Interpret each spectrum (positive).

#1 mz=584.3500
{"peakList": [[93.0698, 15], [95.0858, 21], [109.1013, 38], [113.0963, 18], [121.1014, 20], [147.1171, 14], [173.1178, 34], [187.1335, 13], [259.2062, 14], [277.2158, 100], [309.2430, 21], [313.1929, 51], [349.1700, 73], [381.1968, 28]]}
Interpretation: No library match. Formula: undetermined. Fragments with one fitting formula: 173.1178 C9H17O3+, 147.1171 C11H15+, 121.1014 C9H13+, 113.0963 C7H13O+, 109.1013 C8H13+, 95.0858 C7H11+, 93.0698 C7H9+. Retention time: 699 s.

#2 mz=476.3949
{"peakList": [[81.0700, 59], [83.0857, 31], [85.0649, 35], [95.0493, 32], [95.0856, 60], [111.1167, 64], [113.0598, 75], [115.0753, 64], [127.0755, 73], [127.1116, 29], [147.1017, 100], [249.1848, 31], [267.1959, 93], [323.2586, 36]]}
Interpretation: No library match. Formula: undetermined. Fragments with one fitting formula: 147.1017 C7H15O3+, 127.1116 C8H15O+, 127.0755 C7H11O2+, 115.0753 C6H11O2+, 113.0598 C6H9O2+, 111.1167 C8H15+, 95.0856 C7H11+, 95.0493 C6H7O+, 85.0649 C5H9O+, 83.0857 C6H11+, 81.0700 C6H9+. Retention time: 707 s.

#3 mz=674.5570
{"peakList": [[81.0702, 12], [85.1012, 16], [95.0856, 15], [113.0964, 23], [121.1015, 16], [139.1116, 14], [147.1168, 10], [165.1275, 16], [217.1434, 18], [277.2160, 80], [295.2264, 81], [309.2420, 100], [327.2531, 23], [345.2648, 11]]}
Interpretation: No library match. Formula: undetermined. Fragments with one fitting formula: 165.1275 C11H17O+, 147.1168 C11H15+, 139.1116 C9H15O+, 121.1015 C9H13+, 113.0964 C7H13O+, 95.0856 C7H11+, 85.1012 C6H13+, 81.0702 C6H9+. Retention time: 737 s.

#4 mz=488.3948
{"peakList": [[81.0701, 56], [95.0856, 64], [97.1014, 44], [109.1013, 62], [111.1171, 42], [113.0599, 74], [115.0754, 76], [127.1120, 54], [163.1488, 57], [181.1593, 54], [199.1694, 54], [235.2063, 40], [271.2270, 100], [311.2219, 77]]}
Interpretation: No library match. Formula: undetermined. Fragments with one fitting formula: 163.1488 C12H19+, 127.1120 C8H15O+, 115.0754 C6H11O2+, 113.0599 C6H9O2+, 111.1171 C8H15+, 109.1013 C8H13+, 97.1014 C7H13+, 95.0856 C7H11+, 81.0701 C6H9+. Retention time: 709 s.

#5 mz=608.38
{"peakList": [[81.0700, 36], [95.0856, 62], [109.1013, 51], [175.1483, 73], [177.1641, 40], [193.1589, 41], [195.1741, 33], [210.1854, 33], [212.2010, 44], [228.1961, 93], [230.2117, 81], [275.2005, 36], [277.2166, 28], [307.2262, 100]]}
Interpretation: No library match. Formula: undetermined. Fragments with one fitting formula: 109.1013 C8H13+, 95.0856 C7H11+, 81.0700 C6H9+. Retention time: 687 s.

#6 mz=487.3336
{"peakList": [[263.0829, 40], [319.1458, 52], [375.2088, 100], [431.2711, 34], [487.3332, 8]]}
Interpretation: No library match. Formula: undetermined. Retention time: 730 s.

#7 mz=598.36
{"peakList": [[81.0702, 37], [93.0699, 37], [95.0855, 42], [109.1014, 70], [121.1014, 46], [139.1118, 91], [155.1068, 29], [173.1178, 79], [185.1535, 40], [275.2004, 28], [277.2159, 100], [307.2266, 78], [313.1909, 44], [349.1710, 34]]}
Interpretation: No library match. Formula: undetermined. Fragments with one fitting formula: 173.1178 C9H17O3+, 155.1068 C9H15O2+, 139.1118 C9H15O+, 121.1014 C9H13+, 109.1014 C8H13+, 95.0855 C7H11+, 93.0699 C7H9+, 81.0702 C6H9+. Retention time: 699 s.

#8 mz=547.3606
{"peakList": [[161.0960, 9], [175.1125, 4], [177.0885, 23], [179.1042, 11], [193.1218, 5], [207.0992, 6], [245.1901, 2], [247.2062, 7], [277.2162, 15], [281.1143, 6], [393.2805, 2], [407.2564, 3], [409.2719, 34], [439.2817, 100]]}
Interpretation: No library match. Formula: undetermined. Retention time: 689 s.

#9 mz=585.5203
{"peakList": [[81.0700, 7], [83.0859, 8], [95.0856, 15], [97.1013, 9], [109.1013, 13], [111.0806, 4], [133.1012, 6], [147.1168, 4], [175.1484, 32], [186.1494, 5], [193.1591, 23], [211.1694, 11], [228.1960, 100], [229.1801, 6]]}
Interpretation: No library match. Formula: undetermined. Fragments with one fitting formula: 133.1012 C10H13+, 109.1013 C8H13+, 97.1013 C7H13+, 95.0856 C7H11+, 83.0859 C6H11+, 81.0700 C6H9+. Retention time: 755 s.

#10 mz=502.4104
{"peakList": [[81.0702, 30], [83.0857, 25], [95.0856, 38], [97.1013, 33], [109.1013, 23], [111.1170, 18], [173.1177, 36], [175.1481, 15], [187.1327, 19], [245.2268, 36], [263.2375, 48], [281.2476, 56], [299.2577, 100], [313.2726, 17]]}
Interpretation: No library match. Formula: undetermined. Fragments with one fitting formula: 173.1177 C9H17O3+, 111.1170 C8H15+, 109.1013 C8H13+, 97.1013 C7H13+, 95.0856 C7H11+, 83.0857 C6H11+, 81.0702 C6H9+. Retention time: 700 s.

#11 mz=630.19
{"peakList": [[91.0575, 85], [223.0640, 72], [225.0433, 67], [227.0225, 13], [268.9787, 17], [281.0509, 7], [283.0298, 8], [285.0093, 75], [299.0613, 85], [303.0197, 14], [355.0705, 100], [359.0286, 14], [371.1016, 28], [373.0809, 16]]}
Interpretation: Reads as siloxane background ion. (p = 0.95). Retention time: 726 s.

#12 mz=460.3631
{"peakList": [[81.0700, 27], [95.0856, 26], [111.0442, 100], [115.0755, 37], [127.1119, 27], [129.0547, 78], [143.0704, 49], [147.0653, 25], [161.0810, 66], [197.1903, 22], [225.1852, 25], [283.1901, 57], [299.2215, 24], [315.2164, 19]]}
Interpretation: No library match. Formula: undetermined. Fragments with one fitting formula: 161.0810 C7H13O4+, 147.0653 C6H11O4+, 143.0704 C7H11O3+, 129.0547 C6H9O3+, 127.1119 C8H15O+, 115.0755 C6H11O2+, 111.0442 C6H7O2+, 95.0856 C7H11+, 81.0700 C6H9+. Retention time: 691 s.

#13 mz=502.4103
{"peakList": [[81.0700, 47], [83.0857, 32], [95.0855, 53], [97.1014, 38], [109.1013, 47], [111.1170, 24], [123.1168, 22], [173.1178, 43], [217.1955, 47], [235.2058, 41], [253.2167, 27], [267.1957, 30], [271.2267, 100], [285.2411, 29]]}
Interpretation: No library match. Formula: undetermined. Fragments with one fitting formula: 173.1178 C9H17O3+, 123.1168 C9H15+, 111.1170 C8H15+, 109.1013 C8H13+, 97.1014 C7H13+, 95.0855 C7H11+, 83.0857 C6H11+, 81.0700 C6H9+. Retention time: 724 s.

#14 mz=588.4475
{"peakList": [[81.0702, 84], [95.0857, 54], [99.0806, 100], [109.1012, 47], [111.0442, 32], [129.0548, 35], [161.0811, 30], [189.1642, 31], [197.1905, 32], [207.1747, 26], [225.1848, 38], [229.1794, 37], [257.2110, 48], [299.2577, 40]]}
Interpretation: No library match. Formula: undetermined. Fragments with one fitting formula: 161.0811 C7H13O4+, 129.0548 C6H9O3+, 111.0442 C6H7O2+, 109.1012 C8H13+, 99.0806 C6H11O+, 95.0857 C7H11+, 81.0702 C6H9+. Retention time: 717 s.

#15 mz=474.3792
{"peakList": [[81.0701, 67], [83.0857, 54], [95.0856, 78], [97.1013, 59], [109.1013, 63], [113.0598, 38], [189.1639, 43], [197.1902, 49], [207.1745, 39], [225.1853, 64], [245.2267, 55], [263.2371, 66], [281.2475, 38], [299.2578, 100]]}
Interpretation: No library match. Formula: undetermined. Fragments with one fitting formula: 113.0598 C6H9O2+, 109.1013 C8H13+, 97.1013 C7H13+, 95.0856 C7H11+, 83.0857 C6H11+, 81.0701 C6H9+. Retention time: 702 s.

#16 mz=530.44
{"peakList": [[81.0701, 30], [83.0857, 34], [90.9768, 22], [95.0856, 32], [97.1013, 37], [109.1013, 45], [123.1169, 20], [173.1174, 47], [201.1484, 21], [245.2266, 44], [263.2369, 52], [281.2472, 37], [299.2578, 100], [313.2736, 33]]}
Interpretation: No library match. Formula: undetermined. Fragments with one fitting formula: 173.1174 C9H17O3+, 123.1169 C9H15+, 109.1013 C8H13+, 97.1013 C7H13+, 95.0856 C7H11+, 83.0857 C6H11+, 81.0701 C6H9+. Retention time: 766 s.

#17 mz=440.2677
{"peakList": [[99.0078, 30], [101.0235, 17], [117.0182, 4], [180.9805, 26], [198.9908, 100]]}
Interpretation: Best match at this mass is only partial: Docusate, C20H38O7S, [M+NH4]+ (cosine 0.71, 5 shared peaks). Formula: undetermined. Fragments with one fitting formula: 101.0235 C4H5O3+, 99.0078 C4H3O3+. Retention time: 710 s.

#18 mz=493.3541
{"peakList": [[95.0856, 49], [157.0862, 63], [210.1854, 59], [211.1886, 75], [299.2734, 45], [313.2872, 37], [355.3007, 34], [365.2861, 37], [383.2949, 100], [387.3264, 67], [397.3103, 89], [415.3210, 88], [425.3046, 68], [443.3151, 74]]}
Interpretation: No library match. Formula: undetermined. Fragments with one fitting formula: 157.0862 C8H13O3+, 95.0856 C7H11+. Retention time: 715 s.

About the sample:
Source given for the study: environmental samples
Acquired on: Q Exactive
Preparation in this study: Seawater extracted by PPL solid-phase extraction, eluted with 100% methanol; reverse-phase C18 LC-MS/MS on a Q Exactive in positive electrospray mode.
Latitude and longitude as deposited: 34.85 N, 121.40 W
Method: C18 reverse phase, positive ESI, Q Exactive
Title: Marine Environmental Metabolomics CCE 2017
